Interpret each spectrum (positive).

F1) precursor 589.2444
589.245 , 1.000 = C35H33N4O5+ (precursor); 529.225 , 0.127 = C33H29N4O3+ loss of C2H4O2; 485.233 , 0.095; 530.232 , 0.034; 471.222 , 0.028 = C33H29NO2+•; 81.071 , 0.026 = C6H9+; 472.229 , 0.025 = C33H30NO2+; 501.224 , 0.024; 483.220 , 0.019; 314.885 , 0.014
Assignment: Best ion formula, uncertain: C35H33N4O5+. Elutes at 11.2 min.
Chance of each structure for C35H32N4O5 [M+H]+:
- C=CC1=C(C)c2cc3[nH]c(c(C=CC(=O)O)c3C)c3c4nc(cc5[nH]c(cc1n2)c(C)c5CC)C(C)=C4C(=O)C3C(=O)OC, p=26%
- something else, p=74%

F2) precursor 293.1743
237.112 , 1.000 = C13H17O4+ loss of C4H8; 209.117 , 0.454 = C12H17O3+ loss of C5H8O; 181.050 , 0.347 = C9H9O4+; 153.055 , 0.132 = C8H9O3+; 191.107 , 0.087 = C12H15O2+; 111.044 , 0.087 = C6H7O2+; 219.101 , 0.081 = C13H15O3+ loss of C4H10O; 195.101 , 0.046 = C11H15O3+ loss of C6H10O; 163.039 , 0.045 = C9H7O3+
Assignment: C17H25O4+; most likely C17H24O4 as [M+H]+. No structure assigned. Elutes at 10.0 min.

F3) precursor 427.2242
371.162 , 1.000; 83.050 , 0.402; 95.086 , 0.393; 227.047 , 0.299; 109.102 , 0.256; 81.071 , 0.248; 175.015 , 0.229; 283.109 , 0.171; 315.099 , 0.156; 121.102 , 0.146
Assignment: Losses from the precursor: C4H8 to 371.162. Tentative formulas, best first: C22H36O6P+ (93% of fragment height). If right, neutral C22H35O6P, [M+H]+. Assuming C22H36O6P+: peaks explained: 371.162 C18H28O6P+, 315.099 C14H20O6P+, 283.109 C14H20O4P+, 227.047 C10H12O4P+, 175.015 C6H8O4P+, 121.102 C9H13+, 109.102 C8H13+, 95.086 C7H11+, 83.050 C5H7O+, 81.071 C6H9+. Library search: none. Elutes at 10.6 min.

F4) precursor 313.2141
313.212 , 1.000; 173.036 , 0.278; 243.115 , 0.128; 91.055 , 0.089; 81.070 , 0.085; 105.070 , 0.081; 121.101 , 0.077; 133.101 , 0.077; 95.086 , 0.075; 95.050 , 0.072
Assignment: Small ions: 133.101 C10H13+, 121.101 C9H13+, 105.070 C8H9+, 95.086 C7H11+, 95.050 C6H7O+, 91.055 C7H7+, 81.070 C6H9+. Formula: undetermined. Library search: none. Elutes at 10.7 min.

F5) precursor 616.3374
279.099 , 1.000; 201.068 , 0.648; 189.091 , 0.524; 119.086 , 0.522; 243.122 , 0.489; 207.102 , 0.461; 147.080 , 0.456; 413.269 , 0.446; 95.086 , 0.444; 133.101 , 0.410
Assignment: Small ions: 133.101 C10H13+, 119.086 C9H11+, 95.086 C7H11+. Formula: undetermined. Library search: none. Elutes at 10.0 min.

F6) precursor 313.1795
313.179 , 1.000 = C20H25O3+ (precursor); 268.263 , 0.542; 105.070 , 0.489 = C8H9+; 91.055 , 0.409 = C7H7+; 211.112 , 0.408 = C15H15O+; 295.169 , 0.404 = C20H23O2+ loss of H2O; 93.070 , 0.357 = C7H9+; 119.086 , 0.340 = C9H11+; 81.071 , 0.327 = C6H9+; 79.055 , 0.315 = C6H7+
Assignment: Composition C20H25O3+; not identified further. Elutes at 9.8 min.

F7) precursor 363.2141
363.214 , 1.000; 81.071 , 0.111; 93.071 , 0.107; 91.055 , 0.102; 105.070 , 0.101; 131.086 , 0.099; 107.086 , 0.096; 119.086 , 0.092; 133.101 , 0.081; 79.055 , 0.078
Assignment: Small ions: 133.101 C10H13+, 131.086 C10H11+, 119.086 C9H11+, 107.086 C8H11+, 105.070 C8H9+, 93.071 C7H9+, 91.055 C7H7+, 81.071 C6H9+, 79.055 C6H7+. Tentative formulas, best first: C19H32NaO5+ (95% of fragment height). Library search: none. Elutes at 9.8 min.

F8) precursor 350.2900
87.045 , 1.000 = C4H7O2+; 103.039 , 0.155 = C4H7O3+; 171.117 , 0.141 = C13H15+; 185.154 , 0.133 = C11H21O2+; 199.112 , 0.122; 151.097 , 0.105 = C6H15O4+; 227.107 , 0.102; 89.060 , 0.096; 129.070 , 0.096 = C10H9+; 85.102 , 0.090 = C6H13+
Assignment: Best ion formula, uncertain: C18H40NO5+. Elutes at 10.7 min.

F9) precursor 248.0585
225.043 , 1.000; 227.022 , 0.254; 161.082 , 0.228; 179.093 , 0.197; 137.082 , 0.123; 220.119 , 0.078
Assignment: Small ions: 161.082 C8H9N4+. Formula: undetermined. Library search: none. Elutes at 11.2 min.

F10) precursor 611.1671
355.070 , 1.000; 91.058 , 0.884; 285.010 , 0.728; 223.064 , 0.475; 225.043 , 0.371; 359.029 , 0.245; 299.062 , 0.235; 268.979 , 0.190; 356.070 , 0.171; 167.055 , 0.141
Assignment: Reads as siloxane background ion. Elutes at 11.5 min.

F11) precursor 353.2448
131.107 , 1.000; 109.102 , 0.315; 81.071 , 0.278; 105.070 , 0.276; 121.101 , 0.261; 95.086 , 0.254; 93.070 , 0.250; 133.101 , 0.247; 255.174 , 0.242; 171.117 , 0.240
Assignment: Small ions: 171.117 C13H15+, 133.101 C10H13+, 131.107 C7H15O2+, 121.101 C9H13+, 109.102 C8H13+, 105.070 C8H9+, 95.086 C7H11+, 93.070 C7H9+, 81.071 C6H9+. Tentative formulas, best first: C19H33N2O4+ (96% of fragment height); C17H38O5P+ (95% of fragment height). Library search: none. Elutes at 10.6 min.

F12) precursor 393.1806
357.204 , 1.000 = C20H30NaO4+ loss of HCl; 91.055 , 0.264 = C7H7+; 105.070 , 0.244 = C8H9+; 131.086 , 0.228 = C10H11+; 81.071 , 0.220 = C6H9+; 117.070 , 0.218 = C9H9+; 79.055 , 0.202 = C6H7+; 119.086 , 0.196 = C9H11+; 93.070 , 0.196 = C7H9+; 143.086 , 0.190 = C11H11+
Assignment: Best ion formula, uncertain: C20H31ClNaO4+. This scan alone may not settle the call. Elutes at 9.8 min.

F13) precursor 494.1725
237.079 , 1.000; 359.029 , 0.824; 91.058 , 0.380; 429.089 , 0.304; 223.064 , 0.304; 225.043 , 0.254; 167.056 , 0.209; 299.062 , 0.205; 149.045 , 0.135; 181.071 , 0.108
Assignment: Reads as siloxane background ion. Elutes at 11.3 min.

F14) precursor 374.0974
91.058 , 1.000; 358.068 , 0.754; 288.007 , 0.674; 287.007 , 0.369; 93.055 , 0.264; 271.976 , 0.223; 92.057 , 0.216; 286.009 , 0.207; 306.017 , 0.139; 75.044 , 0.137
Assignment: Small ions: 93.055 C3H9O3+, 75.044 C3H7O2+. Tentative formulas, best first: C18H20N3O2S2+ (51% of fragment height). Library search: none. Elutes at 11.2 min.

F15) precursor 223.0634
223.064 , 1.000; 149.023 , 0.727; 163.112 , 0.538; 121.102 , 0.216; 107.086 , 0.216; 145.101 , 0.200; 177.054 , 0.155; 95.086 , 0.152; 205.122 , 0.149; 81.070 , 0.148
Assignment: Small ions: 107.086 C8H11+, 95.086 C7H11+, 81.070 C6H9+. Formula: undetermined. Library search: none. Elutes at 10.5 min.

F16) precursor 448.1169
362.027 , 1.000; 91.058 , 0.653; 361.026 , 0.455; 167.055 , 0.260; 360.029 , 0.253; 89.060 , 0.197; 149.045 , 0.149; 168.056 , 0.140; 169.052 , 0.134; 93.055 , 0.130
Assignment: Reads as metal adduct ion. Elutes at 10.9 min.

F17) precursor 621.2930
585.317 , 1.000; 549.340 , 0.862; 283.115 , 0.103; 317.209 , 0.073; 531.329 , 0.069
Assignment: Best ion formula, uncertain: C28H46NO14+. What was isolated is the M+1 isotope of that ion. Elutes at 10.0 min.

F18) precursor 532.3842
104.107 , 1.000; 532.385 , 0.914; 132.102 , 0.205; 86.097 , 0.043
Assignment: Tentative formulas, best first: C28H54NO8+ (100% of fragment height). Assuming C28H54NO8+: assigned ions: 132.102 C6H14NO2+, 104.107 C5H14NO+, 86.097 C5H12N+. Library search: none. Elutes at 10.2 min.

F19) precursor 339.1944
339.194 , 1.000 = C20H28NaO3+ (precursor); 91.055 , 0.168 = C7H7+; 105.070 , 0.153 = C8H9+; 131.086 , 0.129 = C10H11+; 93.070 , 0.122 = C7H9+; 129.070 , 0.115 = C10H9+; 109.065 , 0.108 = C7H9O+; 79.055 , 0.104 = C6H7+; 143.086 , 0.101 = C11H11+; 81.070 , 0.097 = C6H9+
Assignment: Best ion formula, uncertain: C20H28NaO3+. This ion alone may not settle the call. Elutes at 10.2 min.

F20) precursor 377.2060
377.206 , 1.000 = C16H35NaO6P+ (precursor); 277.117 , 0.218 = C10H23NaO5P+; 146.982 , 0.127 = C2H5NaO4P+; 321.144 , 0.120 = C12H27NaO6P+ loss of C4H8; 91.055 , 0.103 = C7H7+; 105.070 , 0.098 = C8H9+; 93.070 , 0.087 = C7H9+; 119.086 , 0.080 = C9H11+; 221.055 , 0.079 = C6H15NaO5P+; 79.055 , 0.075 = C6H7+
Assignment: C16H35NaO6P+; most likely C16H35O6P as [M+Na]+. No structure assigned. This ion alone may not settle the call. Elutes at 10.3 min.

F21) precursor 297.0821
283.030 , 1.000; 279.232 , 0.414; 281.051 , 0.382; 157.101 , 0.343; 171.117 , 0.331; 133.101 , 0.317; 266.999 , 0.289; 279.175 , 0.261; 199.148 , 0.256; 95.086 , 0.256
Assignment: Small ions: 95.086 C7H11+. Formula: undetermined. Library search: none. Elutes at 10.5 min.

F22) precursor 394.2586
358.207 , 1.000; 93.070 , 0.593 = C7H9+; 81.071 , 0.514 = C6H9+; 79.055 , 0.510 = C6H7+; 91.055 , 0.496 = C7H7+; 131.086 , 0.475 = C10H11+; 119.086 , 0.458 = C9H11+; 105.070 , 0.444 = C8H9+; 95.086 , 0.416 = C7H11+; 117.070 , 0.416 = C9H9+
Assignment: C22H36NO5+; most likely C22H32O5 as [M+NH4]+. No structure assigned. Elutes at 9.7 min.

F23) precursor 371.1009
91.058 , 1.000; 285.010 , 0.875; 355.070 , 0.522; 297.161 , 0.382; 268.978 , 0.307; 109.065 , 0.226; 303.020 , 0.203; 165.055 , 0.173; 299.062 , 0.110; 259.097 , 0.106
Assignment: Small ions: 109.065 C7H9O+. Formula: undetermined. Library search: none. Elutes at 10.5 min.

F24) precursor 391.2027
251.047 , 1.000 = C12H12O4P+; 149.023 , 0.682; 321.125 , 0.386 = C17H22O4P+ loss of C5H10; 391.203 , 0.161 = C22H32O4P+ (precursor); 167.034 , 0.054
Assignment: C22H32O4P+; most likely C22H31O4P as [M+H]+. No structure assigned. Elutes at 10.3 min.
Chance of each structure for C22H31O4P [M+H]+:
- bis[4-(2-methylbutan-2-yl)phenyl] hydrogen phosphate, CCC(C)(C)c1ccc(OP(=O)(O)Oc2ccc(C(C)(C)CC)cc2)cc1, p=11%
- something else, p=89%

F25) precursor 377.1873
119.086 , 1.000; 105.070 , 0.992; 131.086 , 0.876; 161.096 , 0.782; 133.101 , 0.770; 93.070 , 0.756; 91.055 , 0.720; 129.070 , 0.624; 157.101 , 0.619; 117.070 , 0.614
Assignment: Small ions: 157.101 C12H13+, 133.101 C10H13+, 131.086 C10H11+, 129.070 C10H9+, 119.086 C9H11+, 117.070 C9H9+, 105.070 C8H9+, 93.070 C7H9+, 91.055 C7H7+. Tentative formulas, best first: C21H30O4P+ (96% of fragment height); C20H26FN2O4+ (96% of fragment height); C23H25N2O3+ (96% of fragment height). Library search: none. Elutes at 10.2 min.

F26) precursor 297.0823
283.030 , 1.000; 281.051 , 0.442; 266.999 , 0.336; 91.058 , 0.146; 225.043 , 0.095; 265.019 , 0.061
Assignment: Reads as iron adduct ion (FeC10H25O4S+). Elutes at 10.8 min.

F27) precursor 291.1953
89.060 , 1.000; 85.102 , 0.893 = C6H13+; 151.096 , 0.615; 291.195 , 0.533 = C18H27O3+ (precursor); 231.138 , 0.435 = C15H19O2+ loss of C3H8O; 81.070 , 0.297 = C6H9+; 91.055 , 0.273 = C7H7+; 93.070 , 0.268 = C7H9+; 173.133 , 0.248 = C13H17+; 119.086 , 0.222 = C9H11+
Assignment: C18H27O3+; most likely C18H26O3 as [M+H]+. No structure assigned. Elutes at 10.0 min.

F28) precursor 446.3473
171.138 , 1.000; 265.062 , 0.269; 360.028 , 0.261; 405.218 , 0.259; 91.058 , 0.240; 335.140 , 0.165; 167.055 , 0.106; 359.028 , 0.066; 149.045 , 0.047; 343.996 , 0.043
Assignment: Best ion formula, uncertain: C24H48NO6+. Much of the strong signal is not assigned to this ion. Elutes at 11.1 min.

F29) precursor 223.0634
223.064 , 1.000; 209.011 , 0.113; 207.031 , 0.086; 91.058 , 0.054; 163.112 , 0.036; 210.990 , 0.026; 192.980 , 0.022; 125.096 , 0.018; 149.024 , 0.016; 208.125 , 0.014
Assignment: Small ions: 125.096 C8H13O+. Formula: undetermined. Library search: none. Elutes at 10.8 min.

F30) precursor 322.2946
304.235 , 1.000; 151.097 , 0.556 = C6H15O4+; 89.060 , 0.439; 276.241 , 0.231; 85.102 , 0.214 = C6H13+; 305.269 , 0.163 = C17H37O4+ loss of NH3; 133.086 , 0.140; 299.062 , 0.098; 164.115 , 0.070; 163.112 , 0.062
Assignment: C17H40NO4+; most likely C17H36O4 as [M+NH4]+. No structure assigned. Likely class: Organooxygen compounds. Elutes at 10.4 min.
Chance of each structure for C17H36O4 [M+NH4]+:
- 2-[2-(2-undecoxyethoxy)ethoxy]ethanol, CCCCCCCCCCCOCCOCCOCCO, p=47%
- something else, p=53%

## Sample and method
Species named by the depositors: Lingulodinium
Acquired on: Q Exactive
Study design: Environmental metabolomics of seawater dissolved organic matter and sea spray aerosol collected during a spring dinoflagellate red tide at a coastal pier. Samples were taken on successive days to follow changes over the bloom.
Method: positive mode
Setting: coastal pier, red tide bloom
Material: seawater dissolved organic matter (PPL extracted)
Study: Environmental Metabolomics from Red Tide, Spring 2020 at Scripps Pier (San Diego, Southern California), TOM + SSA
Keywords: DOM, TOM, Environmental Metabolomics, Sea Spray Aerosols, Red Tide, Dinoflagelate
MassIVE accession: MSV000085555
